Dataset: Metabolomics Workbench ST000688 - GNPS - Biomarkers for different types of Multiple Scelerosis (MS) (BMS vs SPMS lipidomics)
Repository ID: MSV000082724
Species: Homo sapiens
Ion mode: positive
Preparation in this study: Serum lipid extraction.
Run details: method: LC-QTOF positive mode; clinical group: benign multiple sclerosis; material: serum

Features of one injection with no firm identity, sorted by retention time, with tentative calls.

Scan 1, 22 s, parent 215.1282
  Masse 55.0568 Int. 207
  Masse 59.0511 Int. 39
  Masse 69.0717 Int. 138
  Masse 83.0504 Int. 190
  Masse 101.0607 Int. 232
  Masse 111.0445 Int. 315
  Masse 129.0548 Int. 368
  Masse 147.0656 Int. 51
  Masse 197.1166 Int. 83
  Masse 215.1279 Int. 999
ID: Ion C11H19O4+, likely [M+H]+ of C11H18O4; structure open. (p = 0.89).
Assigned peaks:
  111.0445 C6H7O2+
  129.0548 C6H9O3+ (C5H10O lost)
  147.0656 C6H11O4+ (C5H8 lost)
  197.1166 C11H17O3+ (H2O lost)
  215.1279 precursor
Candidates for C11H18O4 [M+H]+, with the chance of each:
  3,3-dimethyl-1,5-dioxacycloundecane-6,11-dione, CC1(C)COC(=O)CCCCC(=O)OC1 0.18
  1,7-dioxacyclotridecane-8,13-dione, O=C1CCCCC(=O)OCCCCCO1 0.15
  something else 0.67

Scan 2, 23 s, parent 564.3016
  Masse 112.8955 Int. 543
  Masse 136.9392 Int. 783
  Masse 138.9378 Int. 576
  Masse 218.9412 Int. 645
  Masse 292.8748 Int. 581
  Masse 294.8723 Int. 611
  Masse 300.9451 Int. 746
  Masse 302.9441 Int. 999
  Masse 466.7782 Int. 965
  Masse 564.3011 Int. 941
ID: Unknown.

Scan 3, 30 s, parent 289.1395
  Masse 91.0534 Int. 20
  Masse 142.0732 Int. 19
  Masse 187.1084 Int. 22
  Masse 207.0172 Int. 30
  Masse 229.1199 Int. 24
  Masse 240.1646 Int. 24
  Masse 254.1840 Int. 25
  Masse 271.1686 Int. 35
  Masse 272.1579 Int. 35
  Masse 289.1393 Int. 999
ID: Neutral losses: C2H4O2 to 229.1199. Fragments with one fitting formula: 91.0534 C7H7+. Possible markers: 91.0534 (benzyl or tropylium).

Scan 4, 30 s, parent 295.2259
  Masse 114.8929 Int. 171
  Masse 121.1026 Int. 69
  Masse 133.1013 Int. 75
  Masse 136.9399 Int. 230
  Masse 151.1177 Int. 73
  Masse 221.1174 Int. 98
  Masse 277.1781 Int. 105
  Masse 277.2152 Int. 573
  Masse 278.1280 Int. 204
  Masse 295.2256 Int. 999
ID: Ion formula C18H31O3+; adduct and structure open.

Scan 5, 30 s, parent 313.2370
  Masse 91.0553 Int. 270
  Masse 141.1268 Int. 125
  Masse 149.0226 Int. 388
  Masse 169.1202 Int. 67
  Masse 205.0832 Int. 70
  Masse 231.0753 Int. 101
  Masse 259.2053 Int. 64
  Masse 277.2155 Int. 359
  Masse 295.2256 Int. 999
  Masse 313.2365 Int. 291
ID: Ion C18H33O4+, likely [M+H]+ of C18H32O4; structure open. (p = 0.84).
Assigned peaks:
  141.1268 C9H17O+
  259.2053 C18H27O+ (3 H2O lost)
  277.2155 C18H29O2+ (2 H2O lost)
  295.2256 C18H31O3+ (H2O lost)
  313.2365 precursor

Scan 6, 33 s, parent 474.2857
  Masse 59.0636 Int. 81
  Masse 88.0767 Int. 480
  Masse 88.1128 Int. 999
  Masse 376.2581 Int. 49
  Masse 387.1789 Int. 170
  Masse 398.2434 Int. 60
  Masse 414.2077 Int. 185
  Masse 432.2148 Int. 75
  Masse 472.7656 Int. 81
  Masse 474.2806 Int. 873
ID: Ranked ion formulas (unconfirmed): C27H40NO6+ (score 0.19, explains 54%). Fragments with one fitting formula: 88.1128 C5H14N+, 88.0767 C4H10NO+.

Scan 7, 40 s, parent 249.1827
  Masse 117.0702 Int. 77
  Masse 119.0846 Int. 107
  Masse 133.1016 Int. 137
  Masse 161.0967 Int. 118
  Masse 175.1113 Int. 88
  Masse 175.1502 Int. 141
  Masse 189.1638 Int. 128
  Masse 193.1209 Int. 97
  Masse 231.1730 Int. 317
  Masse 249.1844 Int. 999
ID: Tentative composition C16H25O2+. This scan alone may not settle the call. (p = 0.85).
Assigned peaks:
  117.0702 C9H9+
  119.0846 C9H11+
  133.1016 C10H13+
  161.0967 C11H13O+ (C5H12O lost)
  175.1113 C12H15O+ (C4H10O lost)
  189.1638 C14H21+ (C2H4O2 lost)
  193.1209 C12H17O2+ (C4H8 lost)
  231.1730 C16H23O+ (H2O lost)
  249.1844 precursor

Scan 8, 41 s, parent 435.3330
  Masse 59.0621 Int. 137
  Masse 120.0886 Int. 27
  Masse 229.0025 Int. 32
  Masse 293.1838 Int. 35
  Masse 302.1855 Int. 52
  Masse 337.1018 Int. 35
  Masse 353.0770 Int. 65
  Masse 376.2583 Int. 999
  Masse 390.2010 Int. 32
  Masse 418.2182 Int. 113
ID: Ranked ion formulas (unconfirmed): C24H43N4O3+ (score 0.48, explains 54%). Neutral losses: C3H9N to 376.2583.

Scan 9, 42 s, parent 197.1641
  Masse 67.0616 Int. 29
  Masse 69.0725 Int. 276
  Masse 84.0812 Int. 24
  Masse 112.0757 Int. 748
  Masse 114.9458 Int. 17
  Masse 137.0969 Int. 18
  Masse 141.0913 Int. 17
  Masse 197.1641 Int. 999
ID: Tentative composition C11H21N2O+. The call may need more than this one scan. (p = 0.84).
Assigned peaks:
  112.0757 C6H10NO+ (C5H11N lost)
  197.1641 precursor
Candidates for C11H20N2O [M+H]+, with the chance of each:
  di(piperidin-1-yl)methanone, O=C(N1CCCCC1)N1CCCCC1 0.53
  something else 0.47

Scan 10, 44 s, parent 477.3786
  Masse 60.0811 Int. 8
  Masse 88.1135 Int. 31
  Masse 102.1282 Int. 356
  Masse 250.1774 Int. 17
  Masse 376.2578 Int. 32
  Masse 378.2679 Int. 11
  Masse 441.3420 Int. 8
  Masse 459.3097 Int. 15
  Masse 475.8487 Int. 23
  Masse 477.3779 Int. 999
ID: Ranked ion formulas (unconfirmed): C27H49N4O3+ (score 0.16, explains 53%). Fragments with one fitting formula: 102.1282 C6H16N+.

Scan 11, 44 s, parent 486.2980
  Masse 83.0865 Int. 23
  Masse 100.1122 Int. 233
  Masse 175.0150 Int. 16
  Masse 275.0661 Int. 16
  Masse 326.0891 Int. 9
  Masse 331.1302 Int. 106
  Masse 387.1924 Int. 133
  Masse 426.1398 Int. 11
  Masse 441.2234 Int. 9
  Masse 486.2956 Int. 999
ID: Ranked ion formulas (unconfirmed): C25H45NO6P+ (score 0.40, explains 71%). Fragments with one fitting formula: 100.1122 C6H14N+, 83.0865 C6H11+.

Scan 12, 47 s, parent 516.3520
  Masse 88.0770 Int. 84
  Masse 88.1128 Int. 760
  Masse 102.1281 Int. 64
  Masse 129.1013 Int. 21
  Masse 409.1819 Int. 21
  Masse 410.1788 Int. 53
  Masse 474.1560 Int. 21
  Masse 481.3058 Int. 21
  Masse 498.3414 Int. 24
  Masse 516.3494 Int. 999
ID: Ranked ion formulas (unconfirmed): C27H50NO8+ (score 0.78, explains 42%). The first would be C27H49NO8 as [M+H]+. Assuming C27H50NO8+: peaks explained: 102.1281 C6H16N+, 88.1128 C5H14N+.

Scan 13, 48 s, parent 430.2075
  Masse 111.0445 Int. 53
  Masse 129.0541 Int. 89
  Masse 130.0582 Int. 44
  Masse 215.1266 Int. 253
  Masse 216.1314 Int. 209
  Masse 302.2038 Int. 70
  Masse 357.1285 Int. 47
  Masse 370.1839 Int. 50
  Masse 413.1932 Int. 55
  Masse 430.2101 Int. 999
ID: Fragments with one fitting formula: 111.0445 C6H7O2+.

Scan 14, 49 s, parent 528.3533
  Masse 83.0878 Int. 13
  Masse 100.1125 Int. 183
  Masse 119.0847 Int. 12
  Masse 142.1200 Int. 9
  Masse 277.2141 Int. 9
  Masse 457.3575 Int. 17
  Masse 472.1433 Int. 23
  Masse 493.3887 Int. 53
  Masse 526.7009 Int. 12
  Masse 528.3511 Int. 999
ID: Fragments with one fitting formula: 119.0847 C9H11+, 100.1125 C6H14N+.

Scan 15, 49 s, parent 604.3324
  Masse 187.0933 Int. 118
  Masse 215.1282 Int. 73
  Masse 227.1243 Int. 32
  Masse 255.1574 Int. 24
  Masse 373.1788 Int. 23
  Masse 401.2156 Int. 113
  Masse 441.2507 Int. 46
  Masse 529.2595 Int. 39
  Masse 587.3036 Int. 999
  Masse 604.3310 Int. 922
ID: Neutral losses: NH3 to 587.3036.

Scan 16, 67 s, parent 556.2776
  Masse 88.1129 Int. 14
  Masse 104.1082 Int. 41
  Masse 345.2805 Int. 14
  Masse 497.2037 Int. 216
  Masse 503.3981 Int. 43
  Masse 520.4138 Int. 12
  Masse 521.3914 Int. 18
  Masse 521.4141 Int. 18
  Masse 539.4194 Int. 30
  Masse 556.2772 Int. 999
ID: Neutral losses: C3H9N to 497.2037. Fragments with one fitting formula: 88.1129 C5H14N+.

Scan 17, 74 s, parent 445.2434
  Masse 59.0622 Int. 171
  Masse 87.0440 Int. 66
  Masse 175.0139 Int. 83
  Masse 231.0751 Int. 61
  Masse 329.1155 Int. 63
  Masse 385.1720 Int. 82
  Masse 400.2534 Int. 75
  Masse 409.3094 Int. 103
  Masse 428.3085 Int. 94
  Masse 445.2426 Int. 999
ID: Fragments with one fitting formula: 87.0440 C4H7O2+.

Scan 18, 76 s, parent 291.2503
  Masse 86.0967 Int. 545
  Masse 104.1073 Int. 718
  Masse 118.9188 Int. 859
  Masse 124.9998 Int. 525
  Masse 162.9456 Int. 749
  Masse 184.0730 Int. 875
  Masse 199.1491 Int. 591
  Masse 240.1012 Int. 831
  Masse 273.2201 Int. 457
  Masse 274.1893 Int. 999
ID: Fragments with one fitting formula: 86.0967 C5H12N+.

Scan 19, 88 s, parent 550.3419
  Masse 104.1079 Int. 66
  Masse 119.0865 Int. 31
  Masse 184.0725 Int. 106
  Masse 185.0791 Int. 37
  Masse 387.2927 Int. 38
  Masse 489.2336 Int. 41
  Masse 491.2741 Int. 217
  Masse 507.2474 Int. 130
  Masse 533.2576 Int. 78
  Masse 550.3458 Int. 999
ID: Fragments with one fitting formula: 104.1079 C5H14NO+. Possible markers: 104.1079 (choline).

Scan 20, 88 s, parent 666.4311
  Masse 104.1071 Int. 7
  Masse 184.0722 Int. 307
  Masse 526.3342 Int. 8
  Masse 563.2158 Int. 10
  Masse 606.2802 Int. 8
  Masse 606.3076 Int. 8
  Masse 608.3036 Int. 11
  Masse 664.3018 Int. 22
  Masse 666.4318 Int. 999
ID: Probably PC 25:1;O2, C33H64NO10P, as [M+H]+. (p = 0.80).
Assigned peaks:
  184.0722 C5H15NO4P+
  666.4318 precursor

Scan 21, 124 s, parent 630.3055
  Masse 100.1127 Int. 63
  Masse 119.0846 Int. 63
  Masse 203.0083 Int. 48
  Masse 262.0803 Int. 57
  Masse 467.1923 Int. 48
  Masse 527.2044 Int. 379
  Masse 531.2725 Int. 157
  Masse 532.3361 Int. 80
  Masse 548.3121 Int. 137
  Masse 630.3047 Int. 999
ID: Fragments with one fitting formula: 119.0846 C9H11+, 100.1127 C6H14N+.

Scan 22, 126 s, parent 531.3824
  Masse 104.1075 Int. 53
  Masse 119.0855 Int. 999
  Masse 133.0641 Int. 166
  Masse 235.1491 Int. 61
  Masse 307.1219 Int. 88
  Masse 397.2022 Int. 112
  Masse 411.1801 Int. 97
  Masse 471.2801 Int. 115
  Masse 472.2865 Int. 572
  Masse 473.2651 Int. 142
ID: Ion C27H56NaO8+, likely [M+Na]+ of C27H56O8; structure open. Likely class: Organooxygen compounds. Another ion of the same compound would help confirm this. (p = 0.80).
Assigned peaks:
  119.0855 C9H11+
  133.0641 C9H9O+

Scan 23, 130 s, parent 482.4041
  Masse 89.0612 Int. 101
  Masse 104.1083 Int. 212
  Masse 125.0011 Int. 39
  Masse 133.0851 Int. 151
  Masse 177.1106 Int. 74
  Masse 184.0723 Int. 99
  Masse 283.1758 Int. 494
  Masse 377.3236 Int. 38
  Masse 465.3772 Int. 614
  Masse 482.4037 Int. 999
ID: Ion C25H56NO7+, likely [M+NH4]+ of C25H52O7; structure open. Likely class: Organooxygen compounds. (p = 0.89).
Assigned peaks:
  283.1758 C12H27O7+
  377.3236 C21H45O5+
  465.3772 C25H53O7+ (NH3 lost)
  482.4037 precursor
Candidates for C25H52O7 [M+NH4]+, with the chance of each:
  CCCCCCCCCCCCCOCCOCCOCCOCCOCCOCCO 0.22
  CCCCCCCCCCCC(C)OCCOCCOCCOCCOCCOCCO (in silico) 0.10
  something else 0.68

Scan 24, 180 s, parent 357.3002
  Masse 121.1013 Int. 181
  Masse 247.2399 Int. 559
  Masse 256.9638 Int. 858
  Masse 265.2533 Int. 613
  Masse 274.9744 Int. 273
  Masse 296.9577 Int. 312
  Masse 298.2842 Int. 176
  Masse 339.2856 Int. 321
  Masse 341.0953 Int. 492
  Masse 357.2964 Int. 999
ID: Fragments with one fitting formula: 121.1013 C9H13+.

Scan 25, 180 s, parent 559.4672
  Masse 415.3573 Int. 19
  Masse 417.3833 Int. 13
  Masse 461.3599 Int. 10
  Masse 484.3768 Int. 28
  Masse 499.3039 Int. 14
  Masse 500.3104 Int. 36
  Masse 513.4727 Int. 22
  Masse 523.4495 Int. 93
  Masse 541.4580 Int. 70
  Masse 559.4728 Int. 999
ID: Tentative composition C36H63O4+. This scan alone may not settle the call. (p = 0.52).
Assigned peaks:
  415.3573 C28H47O2+
  461.3599 C29H49O4+ (C7H14 lost)
  523.4495 C36H59O2+ (2 H2O lost)
  541.4580 C36H61O3+ (H2O lost)
  559.4728 precursor

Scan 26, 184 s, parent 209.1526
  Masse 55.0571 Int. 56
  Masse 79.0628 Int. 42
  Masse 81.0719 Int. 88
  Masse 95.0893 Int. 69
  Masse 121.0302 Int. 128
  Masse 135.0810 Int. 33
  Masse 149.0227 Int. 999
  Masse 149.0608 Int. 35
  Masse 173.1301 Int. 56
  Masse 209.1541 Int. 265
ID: Tentative composition C13H21O2+. Another ion of the same compound would help confirm this. Much of the strong signal is not assigned to this ion.

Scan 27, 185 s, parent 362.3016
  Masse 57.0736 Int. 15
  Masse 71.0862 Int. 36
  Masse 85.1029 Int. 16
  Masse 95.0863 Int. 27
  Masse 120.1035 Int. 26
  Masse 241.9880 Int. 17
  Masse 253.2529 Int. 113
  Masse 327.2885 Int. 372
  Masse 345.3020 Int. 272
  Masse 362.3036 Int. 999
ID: Fragments with one fitting formula: 95.0863 C7H11+, 71.0862 C5H11+.

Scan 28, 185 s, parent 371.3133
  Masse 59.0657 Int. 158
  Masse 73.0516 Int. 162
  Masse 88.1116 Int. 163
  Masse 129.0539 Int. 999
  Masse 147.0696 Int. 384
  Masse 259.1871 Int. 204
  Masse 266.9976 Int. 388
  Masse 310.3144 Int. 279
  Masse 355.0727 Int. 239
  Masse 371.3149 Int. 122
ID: Ion formula C22H43O4+; adduct and structure open. This scan alone may not settle the call.

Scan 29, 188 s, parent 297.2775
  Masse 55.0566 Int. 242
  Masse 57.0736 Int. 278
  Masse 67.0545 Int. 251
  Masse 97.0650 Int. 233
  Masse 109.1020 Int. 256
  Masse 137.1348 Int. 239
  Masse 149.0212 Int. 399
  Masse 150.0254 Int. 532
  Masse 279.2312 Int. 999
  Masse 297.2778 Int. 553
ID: Tentative composition C19H37O2+.

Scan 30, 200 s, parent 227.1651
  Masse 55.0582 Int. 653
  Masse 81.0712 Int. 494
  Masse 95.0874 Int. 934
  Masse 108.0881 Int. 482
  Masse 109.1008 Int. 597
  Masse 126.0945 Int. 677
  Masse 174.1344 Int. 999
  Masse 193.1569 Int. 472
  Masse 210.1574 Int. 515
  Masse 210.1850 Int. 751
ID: Fragments with one fitting formula: 109.1008 C8H13+.
